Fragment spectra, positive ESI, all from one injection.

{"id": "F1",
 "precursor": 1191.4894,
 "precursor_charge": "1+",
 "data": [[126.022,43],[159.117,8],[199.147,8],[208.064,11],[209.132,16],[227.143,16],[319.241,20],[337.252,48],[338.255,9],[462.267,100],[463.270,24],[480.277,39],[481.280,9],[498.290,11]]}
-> Low-mass fragments fit 159.117 C12H15+. It comes off at 3.2 min.

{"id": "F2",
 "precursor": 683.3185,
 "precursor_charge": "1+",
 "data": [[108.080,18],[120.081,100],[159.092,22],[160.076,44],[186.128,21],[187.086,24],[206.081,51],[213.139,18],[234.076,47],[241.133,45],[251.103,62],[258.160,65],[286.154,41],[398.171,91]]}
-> Best ion formula, uncertain: C34H47N6O7S+. Confidence 0.51. It comes off at 3.5 min.
Peaks: 258.160 = C15H20N3O+; 213.139 = C14H17N2+; 206.081 = C11H12NO3+; 187.086 = C11H11N2O+; 186.128 = C13H16N+; 160.076 = C10H10NO+; 159.092 = C10H11N2+; 120.081 = C8H10N+; 108.080 = C7H10N+

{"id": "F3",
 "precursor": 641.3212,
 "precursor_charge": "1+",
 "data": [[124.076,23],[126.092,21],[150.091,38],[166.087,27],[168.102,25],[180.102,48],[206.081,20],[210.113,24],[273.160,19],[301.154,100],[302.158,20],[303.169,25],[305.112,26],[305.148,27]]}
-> Unassigned. It comes off at 3.6 min.

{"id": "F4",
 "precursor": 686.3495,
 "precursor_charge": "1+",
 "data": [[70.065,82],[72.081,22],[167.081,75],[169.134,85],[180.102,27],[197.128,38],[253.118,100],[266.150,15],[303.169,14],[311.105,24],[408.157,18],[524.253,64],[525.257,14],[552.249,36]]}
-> Low-mass fragments fit 72.081 C4H10N+, 70.065 C4H8N+. Possible markers: 70.065 (proline immonium). It comes off at 3.7 min.

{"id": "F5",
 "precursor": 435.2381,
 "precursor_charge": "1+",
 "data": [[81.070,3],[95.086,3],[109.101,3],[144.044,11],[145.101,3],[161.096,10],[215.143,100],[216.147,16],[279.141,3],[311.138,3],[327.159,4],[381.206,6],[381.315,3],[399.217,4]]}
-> Best ion formula, uncertain: C24H35O7+. Confidence 0.53. It comes off at 3.7 min.
Peaks: 381.206 = C24H29O4+ (3 H2O lost); 215.143 = C15H19O+; 161.096 = C11H13O+

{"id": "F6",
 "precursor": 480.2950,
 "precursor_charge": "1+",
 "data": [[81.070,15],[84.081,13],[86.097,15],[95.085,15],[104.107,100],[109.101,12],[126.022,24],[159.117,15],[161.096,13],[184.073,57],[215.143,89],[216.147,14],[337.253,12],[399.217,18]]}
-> Low-mass fragments fit 159.117 C12H15+, 109.101 C8H13+, 104.107 C5H14NO+, 95.085 C7H11+, 86.097 C5H12N+, 84.081 C5H10N+, 81.070 C6H9+. Possible markers: 104.107 (choline). Candidate ion formulas, none certain: C26H42NO7+, score 0.49. It comes off at 3.7 min.

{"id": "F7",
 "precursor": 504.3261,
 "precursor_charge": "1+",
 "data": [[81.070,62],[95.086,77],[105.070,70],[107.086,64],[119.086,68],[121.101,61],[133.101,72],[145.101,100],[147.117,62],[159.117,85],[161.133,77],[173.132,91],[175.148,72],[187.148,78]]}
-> Best ion formula, uncertain: C27H47NNaO6+. This ion alone may not settle the call. Confidence 0.79. It comes off at 4.1 min.
Peaks: 187.148 = C14H19+; 175.148 = C13H19+; 173.132 = C13H17+; 161.133 = C12H17+; 159.117 = C12H15+; 147.117 = C11H15+; 145.101 = C11H13+; 119.086 = C9H11+; 107.086 = C8H11+; 105.070 = C8H9+; 95.086 = C7H11+; 81.070 = C6H9+

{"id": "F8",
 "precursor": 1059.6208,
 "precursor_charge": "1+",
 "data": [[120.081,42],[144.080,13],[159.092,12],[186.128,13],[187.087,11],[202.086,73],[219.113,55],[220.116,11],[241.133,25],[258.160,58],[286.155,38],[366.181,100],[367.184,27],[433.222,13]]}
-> Low-mass fragments fit 120.081 C8H10N+. Possible markers: 120.081 (phenylalanine immonium). It comes off at 4.1 min.

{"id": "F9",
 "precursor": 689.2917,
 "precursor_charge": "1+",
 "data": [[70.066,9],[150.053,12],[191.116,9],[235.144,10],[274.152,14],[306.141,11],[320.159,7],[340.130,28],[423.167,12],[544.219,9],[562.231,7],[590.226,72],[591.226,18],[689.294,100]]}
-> Ion C30H46N6NaO9S+, likely [M+Na]+ of C30H46N6O9S; structure open. This ion alone may not settle the call. Confidence 0.77. It comes off at 4.2 min.
Peaks: 689.294 = precursor; 191.116 = C9H16N2NaO+; 150.053 = C6H9NNaO2+; 70.066 = C4H8N+

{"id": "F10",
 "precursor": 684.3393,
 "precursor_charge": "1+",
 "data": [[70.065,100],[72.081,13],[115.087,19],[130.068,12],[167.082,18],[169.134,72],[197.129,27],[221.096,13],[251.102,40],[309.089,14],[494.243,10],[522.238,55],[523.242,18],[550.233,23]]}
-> Low-mass fragments fit 115.087 C5H11N2O+, 72.081 C4H10N+, 70.065 C4H8N+. Possible markers: 70.065 (proline immonium). It comes off at 4.2 min.

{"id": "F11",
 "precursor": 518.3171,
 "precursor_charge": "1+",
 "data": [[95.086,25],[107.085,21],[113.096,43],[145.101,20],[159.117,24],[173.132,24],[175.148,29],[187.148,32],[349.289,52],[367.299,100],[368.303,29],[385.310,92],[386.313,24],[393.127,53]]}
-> Low-mass fragments fit 173.132 C13H17+, 159.117 C12H15+, 145.101 C11H13+, 107.085 C8H11+, 95.086 C7H11+. It comes off at 4.3 min.

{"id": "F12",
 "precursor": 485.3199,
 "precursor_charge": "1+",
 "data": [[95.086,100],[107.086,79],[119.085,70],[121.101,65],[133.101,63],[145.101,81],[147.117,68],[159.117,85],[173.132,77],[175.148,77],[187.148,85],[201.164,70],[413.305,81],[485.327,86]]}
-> Low-mass fragments fit 173.132 C13H17+, 159.117 C12H15+, 147.117 C11H15+, 145.101 C11H13+, 119.085 C9H11+, 107.086 C8H11+, 95.086 C7H11+. It comes off at 4.4 min.

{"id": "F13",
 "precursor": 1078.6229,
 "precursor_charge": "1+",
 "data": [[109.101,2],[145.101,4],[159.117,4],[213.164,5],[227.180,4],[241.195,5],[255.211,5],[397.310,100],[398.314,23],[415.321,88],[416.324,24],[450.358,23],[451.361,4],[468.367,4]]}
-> Ion C54H96NO16S2+, likely [2M+NH4]+ of C27H46O8S; structure open. Likely class: Steroids and steroid derivatives. This ion alone may not settle the call. Confidence 0.79. It comes off at 4.4 min.
Peaks: 255.211 = C19H27+; 241.195 = C18H25+; 213.164 = C16H21+; 145.101 = C11H13+

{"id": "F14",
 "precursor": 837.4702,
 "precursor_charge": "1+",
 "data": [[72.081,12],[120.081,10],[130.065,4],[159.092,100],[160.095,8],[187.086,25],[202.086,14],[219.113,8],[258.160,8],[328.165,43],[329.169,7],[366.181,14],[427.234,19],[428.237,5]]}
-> Low-mass fragments fit 120.081 C8H10N+, 72.081 C4H10N+. It comes off at 4.8 min.

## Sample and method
Sample origin: Mus musculus
Instrument: Q Exactive
Study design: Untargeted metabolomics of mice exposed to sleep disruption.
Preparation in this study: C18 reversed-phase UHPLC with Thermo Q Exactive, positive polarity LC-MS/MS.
Strain: C57BL/6N
Method: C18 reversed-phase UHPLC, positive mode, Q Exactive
Treatment: sleep disruption (group not specified)
Study: ONR MouseStudy
